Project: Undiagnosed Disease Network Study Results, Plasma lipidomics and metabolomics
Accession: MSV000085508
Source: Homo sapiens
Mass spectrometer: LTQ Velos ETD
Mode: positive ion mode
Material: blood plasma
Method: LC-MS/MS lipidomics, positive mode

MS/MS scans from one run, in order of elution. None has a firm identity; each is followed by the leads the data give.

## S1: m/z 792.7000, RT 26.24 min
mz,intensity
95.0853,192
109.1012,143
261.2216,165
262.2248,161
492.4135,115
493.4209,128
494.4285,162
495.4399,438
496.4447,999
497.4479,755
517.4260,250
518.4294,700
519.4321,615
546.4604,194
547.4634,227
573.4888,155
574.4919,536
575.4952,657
Low-mass fragments fit 109.1012 C8H13+, 95.0853 C7H11+. No formula scored well. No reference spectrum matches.

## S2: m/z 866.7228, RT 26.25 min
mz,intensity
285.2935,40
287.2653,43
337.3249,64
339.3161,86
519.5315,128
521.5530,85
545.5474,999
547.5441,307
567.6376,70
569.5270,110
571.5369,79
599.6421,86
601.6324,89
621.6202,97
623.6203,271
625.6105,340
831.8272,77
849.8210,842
Ion formula probably C55H96NO6+. This scan alone may not settle the call.

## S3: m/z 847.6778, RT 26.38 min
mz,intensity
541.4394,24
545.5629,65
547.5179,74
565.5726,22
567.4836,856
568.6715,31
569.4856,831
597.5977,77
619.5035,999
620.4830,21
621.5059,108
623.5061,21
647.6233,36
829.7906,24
The ion is C53H92NaO6+. This scan alone may not settle the call.

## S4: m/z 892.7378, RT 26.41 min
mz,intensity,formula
285.2738,24,
293.2435,29,
311.2418,49,
547.5081,999,C36H67O3+
548.2095,24,
549.4974,24,
571.5061,57,
573.5143,62,
595.5012,121,
619.5700,25,
647.5790,164,
857.7733,32,
875.7838,405,
Likely formula C57H94O6 ([M+NH4]+, ion C57H98NO6+).

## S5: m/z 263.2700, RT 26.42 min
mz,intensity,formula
104.9922,22,
132.1384,999,C7H18NO+ loss of C7H17NO
146.1542,22,
Ion formula probably C14H35N2O2+.

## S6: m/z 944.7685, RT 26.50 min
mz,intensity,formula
311.2969,30,
337.3232,35,
597.7018,40,
599.5773,999,C41H75O2+
600.3248,21,
601.5571,40,C40H73O3+
623.6030,56,
647.5796,261,
909.8381,33,
927.8754,403,
Likely formula C61H98O6 ([M+NH4]+, ion C61H102NO6+). Class: Glycerolipids. This scan alone may not settle the call.

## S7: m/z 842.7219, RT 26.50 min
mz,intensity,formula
287.2401,26,
339.3386,23,
519.4830,36,
521.4562,519,C33H61O4+
543.4568,169,
545.4935,186,C36H65O3+
547.4963,206,C35H65NO3+•
549.5040,78,C39H65O+
569.4650,25,
597.5290,161,
599.5622,136,C37H75O5+
601.5280,457,
603.5815,51,
625.5410,83,C38H73O6+
807.7239,101,
825.7170,999,
The ion is C53H96NO6+. Class: Glycerolipids.

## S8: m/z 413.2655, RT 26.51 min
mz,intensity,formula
171.0103,46,
189.1073,61,
213.1294,33,
269.1565,24,
283.1846,27,
301.1406,999,C16H22NaO4+ loss of C8H16
313.1253,253,
341.2082,21,
353.2552,55,
377.3145,28,
394.3882,49,
395.3170,148,
396.3491,37,
[M+Na]+ of C24H38O4; a weak lead is Diisooctyl phthalate, CC(C)CCCCCOC(=O)c1ccccc1C(=O)OCCCCCC(C)C or something close to it. Class: Benzene and substituted derivatives.
Chance of each structure for C24H38O4 [M+Na]+: Dioctyl Phthalate, CCCCCCCCOC(=O)c1ccccc1C(=O)OCCCCCCCC 10%; Diisooctyl phthalate, CC(C)CCCCCOC(=O)c1ccccc1C(=O)OCCCCCC(C)C 6%; CCCCCCC(C)OC(=O)c1ccccc1C(=O)OC(C)CCCCCC 3%; other 81%

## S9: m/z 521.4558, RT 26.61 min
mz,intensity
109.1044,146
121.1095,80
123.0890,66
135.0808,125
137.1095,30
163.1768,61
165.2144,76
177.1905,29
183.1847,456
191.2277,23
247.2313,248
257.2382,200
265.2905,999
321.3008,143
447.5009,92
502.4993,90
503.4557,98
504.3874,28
The ion is C33H61O4+. This scan alone may not settle the call.

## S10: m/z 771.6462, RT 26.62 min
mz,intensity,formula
467.4698,122,
489.4670,869,C33H61O2+
515.4726,74,
521.5366,138,
543.5164,999,
549.5562,102,
571.5427,702,
599.5684,66,
752.9248,25,
The ion is C47H88NaO6+. Class: Glycerolipids. This scan alone may not settle the call.

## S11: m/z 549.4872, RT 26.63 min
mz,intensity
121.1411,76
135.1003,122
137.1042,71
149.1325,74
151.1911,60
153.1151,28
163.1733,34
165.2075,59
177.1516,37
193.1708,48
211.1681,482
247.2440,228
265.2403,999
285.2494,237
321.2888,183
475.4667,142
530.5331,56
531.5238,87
Ion formula probably C35H65O4+.

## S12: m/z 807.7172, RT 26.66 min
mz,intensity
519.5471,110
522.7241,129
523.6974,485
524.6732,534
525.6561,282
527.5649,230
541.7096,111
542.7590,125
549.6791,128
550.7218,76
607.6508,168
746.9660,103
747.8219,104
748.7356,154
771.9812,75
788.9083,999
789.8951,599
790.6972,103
Ion formula probably C49H95N2O6+. Another ion of the same compound would help confirm this.

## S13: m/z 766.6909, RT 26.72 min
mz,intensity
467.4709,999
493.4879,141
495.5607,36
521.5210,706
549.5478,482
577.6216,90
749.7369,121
Ion formula probably C47H92NO6+. This scan alone may not settle the call.

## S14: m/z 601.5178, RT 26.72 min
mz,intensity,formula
93.0697,88,C7H9+
95.0854,367,C7H11+
97.1010,104,C7H13+
107.0855,81,C8H11+
109.1012,238,C8H13+
111.1168,58,C8H15+
121.1012,205,C9H13+
123.1169,149,C9H15+
135.1170,181,C10H15+
137.1327,76,C10H17+
149.1327,115,C11H17+
161.1327,58,C12H17+
163.1483,65,C12H19+
245.2267,60,C18H29+
263.2374,177,C18H31O+
265.2528,123,C18H33O+
545.4941,77,C36H65O3+ loss of C3H4O
601.5196,999,C39H69O4+ precursor
Ion formula probably C39H69O4+.

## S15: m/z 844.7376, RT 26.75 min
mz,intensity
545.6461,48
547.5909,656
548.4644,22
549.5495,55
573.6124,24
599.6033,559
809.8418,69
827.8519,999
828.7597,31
Ion formula probably C53H98NO6+. This scan alone may not settle the call.

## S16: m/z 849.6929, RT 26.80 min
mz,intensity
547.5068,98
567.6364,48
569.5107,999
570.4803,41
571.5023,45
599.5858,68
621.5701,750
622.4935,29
The ion is C53H94NaO6+. This scan alone may not settle the call.

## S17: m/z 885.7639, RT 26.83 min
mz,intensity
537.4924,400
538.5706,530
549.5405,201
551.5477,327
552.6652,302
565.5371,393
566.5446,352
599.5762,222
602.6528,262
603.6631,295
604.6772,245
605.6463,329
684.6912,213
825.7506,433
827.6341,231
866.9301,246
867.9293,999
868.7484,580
Ion formula probably C55H101N2O6+. Another ion of the same compound would help confirm this.

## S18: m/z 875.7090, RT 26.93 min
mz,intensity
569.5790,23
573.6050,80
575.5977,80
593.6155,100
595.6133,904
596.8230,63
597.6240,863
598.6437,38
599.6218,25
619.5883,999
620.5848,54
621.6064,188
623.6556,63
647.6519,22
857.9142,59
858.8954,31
The ion is C55H96NaO6+. This scan alone may not settle the call.

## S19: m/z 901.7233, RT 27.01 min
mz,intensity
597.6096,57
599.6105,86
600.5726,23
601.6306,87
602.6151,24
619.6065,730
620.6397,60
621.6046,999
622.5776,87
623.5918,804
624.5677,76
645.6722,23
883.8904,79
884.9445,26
The ion is C57H98NaO6+. This scan alone may not settle the call.

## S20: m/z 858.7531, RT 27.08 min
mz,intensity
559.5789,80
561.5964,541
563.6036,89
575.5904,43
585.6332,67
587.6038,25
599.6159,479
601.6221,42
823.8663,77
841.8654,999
Ion formula probably C54H100NO6+. This scan alone may not settle the call.

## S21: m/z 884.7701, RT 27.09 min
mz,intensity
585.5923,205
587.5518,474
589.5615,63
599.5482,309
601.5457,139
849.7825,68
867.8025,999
Ion formula probably C56H102NO6+.

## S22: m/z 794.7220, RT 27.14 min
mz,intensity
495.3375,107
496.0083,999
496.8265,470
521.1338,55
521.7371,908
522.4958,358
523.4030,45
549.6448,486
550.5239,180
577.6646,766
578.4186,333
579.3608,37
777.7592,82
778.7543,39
Ion formula probably C49H96NO6+. Some main peaks are unassigned, so the spectrum may be mixed.

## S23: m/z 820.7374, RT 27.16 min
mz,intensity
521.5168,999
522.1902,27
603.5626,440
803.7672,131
The ion is C51H98NO6+. Class: Glycerolipids. This scan alone may not settle the call.

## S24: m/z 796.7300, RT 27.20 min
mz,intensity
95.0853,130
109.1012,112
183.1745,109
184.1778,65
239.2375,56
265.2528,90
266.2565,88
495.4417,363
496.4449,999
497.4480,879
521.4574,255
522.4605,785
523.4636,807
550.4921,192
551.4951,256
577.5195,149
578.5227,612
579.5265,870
Low-mass fragments fit 109.1012 C8H13+, 95.0853 C7H11+. No formula scored well. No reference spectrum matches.

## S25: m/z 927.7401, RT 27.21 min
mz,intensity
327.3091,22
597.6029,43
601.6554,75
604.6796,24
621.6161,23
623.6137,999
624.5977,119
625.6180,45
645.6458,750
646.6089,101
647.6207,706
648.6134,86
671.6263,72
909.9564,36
Ion formula probably C59H100NaO6+. This scan alone may not settle the call.
